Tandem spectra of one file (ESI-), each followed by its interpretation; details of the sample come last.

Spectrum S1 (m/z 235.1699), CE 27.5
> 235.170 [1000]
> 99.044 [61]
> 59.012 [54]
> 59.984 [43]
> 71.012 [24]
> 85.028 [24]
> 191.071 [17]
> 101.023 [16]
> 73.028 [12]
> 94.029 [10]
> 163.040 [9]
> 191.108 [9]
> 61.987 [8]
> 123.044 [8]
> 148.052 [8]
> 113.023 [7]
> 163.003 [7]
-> Ion formula C15H23O2-; adduct and structure open.

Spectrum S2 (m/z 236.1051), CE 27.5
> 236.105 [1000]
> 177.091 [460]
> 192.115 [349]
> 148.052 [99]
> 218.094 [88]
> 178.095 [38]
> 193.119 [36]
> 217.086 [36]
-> Losses from the precursor: H2O to 218.094, CO2 to 192.115.

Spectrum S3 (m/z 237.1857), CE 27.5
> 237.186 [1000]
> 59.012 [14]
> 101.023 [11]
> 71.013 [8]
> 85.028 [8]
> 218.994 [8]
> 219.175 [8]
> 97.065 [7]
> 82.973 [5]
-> Ion formula C15H25O2-; adduct and structure open.

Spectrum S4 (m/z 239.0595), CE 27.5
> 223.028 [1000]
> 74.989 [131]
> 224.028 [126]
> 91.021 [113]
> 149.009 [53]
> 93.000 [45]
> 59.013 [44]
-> Formula candidates: C8H15O6S- 0.11.

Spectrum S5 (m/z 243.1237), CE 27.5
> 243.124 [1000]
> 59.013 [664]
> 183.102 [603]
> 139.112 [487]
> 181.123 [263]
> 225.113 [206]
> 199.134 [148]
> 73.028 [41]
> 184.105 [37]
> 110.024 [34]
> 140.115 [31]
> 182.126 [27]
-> Losses from the precursor: H2O to 225.113, CO2 to 199.134, C2H4O2 to 183.102.

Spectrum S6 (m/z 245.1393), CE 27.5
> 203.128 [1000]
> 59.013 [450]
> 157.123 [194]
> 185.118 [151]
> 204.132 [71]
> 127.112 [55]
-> Losses from the precursor: C2H2O to 203.128, C2H4O2 to 185.118.

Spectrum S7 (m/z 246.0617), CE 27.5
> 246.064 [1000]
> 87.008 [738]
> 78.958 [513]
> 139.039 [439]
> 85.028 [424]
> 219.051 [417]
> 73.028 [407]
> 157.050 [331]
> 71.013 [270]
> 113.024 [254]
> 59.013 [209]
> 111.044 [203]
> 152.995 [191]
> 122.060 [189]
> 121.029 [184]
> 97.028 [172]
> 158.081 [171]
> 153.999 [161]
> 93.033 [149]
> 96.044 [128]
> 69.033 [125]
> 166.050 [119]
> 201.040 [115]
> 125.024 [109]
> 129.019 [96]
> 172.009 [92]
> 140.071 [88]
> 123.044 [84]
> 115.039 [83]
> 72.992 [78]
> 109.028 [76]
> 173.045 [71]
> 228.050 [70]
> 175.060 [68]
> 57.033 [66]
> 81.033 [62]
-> Losses from the precursor: HCN to 219.051, CH3NO to 201.040.

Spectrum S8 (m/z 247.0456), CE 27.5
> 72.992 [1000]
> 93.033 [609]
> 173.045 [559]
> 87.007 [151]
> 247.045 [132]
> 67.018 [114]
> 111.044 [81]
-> Ion formula C9H11O8-; adduct and structure open.

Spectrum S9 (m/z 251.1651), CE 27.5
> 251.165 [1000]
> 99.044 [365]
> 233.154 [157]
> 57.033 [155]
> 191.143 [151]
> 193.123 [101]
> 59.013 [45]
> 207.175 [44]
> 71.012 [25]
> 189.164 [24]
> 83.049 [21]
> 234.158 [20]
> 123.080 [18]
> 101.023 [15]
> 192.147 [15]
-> Tentative composition C15H23O3-. This spectrum alone may not be enough to confirm it.

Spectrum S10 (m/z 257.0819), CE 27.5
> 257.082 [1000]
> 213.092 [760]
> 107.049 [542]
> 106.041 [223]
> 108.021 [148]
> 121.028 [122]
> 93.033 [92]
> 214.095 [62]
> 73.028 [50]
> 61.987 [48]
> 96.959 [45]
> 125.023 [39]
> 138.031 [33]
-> Losses from the precursor: CO2 to 213.092. Small ions: 108.021 C4H2N3O-, 106.041 C5H4N3-.

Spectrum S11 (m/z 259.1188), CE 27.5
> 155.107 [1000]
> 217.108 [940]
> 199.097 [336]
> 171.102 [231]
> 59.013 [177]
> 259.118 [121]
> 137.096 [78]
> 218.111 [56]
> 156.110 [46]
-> Losses from the precursor: C2H2O to 217.108, C2H4O2 to 199.097.

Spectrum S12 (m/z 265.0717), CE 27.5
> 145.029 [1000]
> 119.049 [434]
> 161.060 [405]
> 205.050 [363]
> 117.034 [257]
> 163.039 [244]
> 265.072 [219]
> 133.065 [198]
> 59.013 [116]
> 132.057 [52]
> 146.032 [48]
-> Losses from the precursor: C2H4O2 to 205.050. Small ions: 132.057 C7H6N3-.

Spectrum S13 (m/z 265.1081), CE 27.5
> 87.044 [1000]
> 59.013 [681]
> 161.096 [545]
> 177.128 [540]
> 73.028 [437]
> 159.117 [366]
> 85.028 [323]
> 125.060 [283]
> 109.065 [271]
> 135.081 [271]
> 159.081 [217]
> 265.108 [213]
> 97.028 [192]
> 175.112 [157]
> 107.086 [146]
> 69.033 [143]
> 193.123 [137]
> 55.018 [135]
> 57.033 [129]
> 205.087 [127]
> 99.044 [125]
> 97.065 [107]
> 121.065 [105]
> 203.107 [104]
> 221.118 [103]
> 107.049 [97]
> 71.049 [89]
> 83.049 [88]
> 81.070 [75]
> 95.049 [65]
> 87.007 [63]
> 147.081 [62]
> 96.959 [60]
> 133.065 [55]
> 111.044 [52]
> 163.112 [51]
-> Ion formula C14H17O5-; adduct and structure open.

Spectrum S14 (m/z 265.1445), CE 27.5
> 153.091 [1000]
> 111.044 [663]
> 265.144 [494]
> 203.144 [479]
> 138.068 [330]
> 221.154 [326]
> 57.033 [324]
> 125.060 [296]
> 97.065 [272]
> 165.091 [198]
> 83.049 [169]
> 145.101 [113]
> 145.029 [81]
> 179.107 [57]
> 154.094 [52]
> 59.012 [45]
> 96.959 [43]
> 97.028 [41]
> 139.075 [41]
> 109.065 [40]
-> Losses from the precursor: CO2 to 221.154.

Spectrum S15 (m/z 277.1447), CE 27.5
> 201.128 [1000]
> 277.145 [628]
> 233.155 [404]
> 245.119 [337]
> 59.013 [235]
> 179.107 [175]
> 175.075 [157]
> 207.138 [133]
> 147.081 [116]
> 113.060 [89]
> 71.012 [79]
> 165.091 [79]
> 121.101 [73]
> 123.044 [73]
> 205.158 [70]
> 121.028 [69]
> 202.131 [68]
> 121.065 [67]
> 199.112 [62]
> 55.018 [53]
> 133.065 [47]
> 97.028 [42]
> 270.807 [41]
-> Likely formula C16H22O4 ([M-H]-, ion C16H21O4-). Estimated probability 0.80.
Ranked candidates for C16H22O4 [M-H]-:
  14% 2-[4-(2-methoxyphenyl)-2,2-dimethyloxan-4-yl]acetic acid, COc1ccccc1C1(CC(=O)O)CCOC(C)(C)C1
  86% something else
Peaks:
  277.145 = C16H21O4- precursor
  245.119 = C15H17O3- (CH4O lost)
  233.155 = C15H21O2- (CO2 lost)
  207.138 = C13H19O2- (C3H2O2 lost)
  201.128 = C14H17O- (C2H4O3 lost)
  199.112 = C14H15O- (C2H6O3 lost)
  147.081 = C10H11O- (C6H10O3 lost)

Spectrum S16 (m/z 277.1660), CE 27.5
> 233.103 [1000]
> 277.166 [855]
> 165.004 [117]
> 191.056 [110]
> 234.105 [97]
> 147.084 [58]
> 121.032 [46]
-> Formula candidates: C13H25O6- 0.86. The first would be C13H26O6 as [M-H]-. Assuming C13H25O6-: main product ions: 233.103 C10H17O6-, 191.056 C7H11O6-.

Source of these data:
Source given for the study: Kadsura longipedunculata
MS platform: Q Exactive
Title: Reference metabolome of Kadsura longipedunculata, several tissues, redundant spectra removed
